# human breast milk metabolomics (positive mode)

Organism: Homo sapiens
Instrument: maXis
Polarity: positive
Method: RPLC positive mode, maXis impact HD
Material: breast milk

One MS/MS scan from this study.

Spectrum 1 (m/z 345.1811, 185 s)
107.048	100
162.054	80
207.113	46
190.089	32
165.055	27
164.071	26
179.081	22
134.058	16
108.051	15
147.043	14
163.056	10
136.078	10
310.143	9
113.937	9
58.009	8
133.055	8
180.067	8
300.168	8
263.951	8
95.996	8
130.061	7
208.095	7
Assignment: Tentatively CC(CCc1ccc(O)cc1)NCC(O)c1ccc(O)c(C(N)=O)c1 (C19H24N2O4, [M+H]+). Class: Benzene and substituted derivatives. Confidence 0.66.
Structure candidates for C19H24N2O4 [M+H]+, most likely first: CC(CCc1ccc(O)cc1)NCC(O)c1ccc(O)c(C(N)=O)c1, p=0.66 | something else, p=0.34
Peak assignments: 310.143: C19H20NO3+ | 207.113: C11H15N2O2+ | 180.067: C9H10NO3+ | 179.081: C9H11N2O2+ | 165.055: C9H9O3+ | 164.071: C9H10NO2+ | 162.054: C9H8NO2+ | 147.043: C9H7O2+ | 107.048: C7H7O+
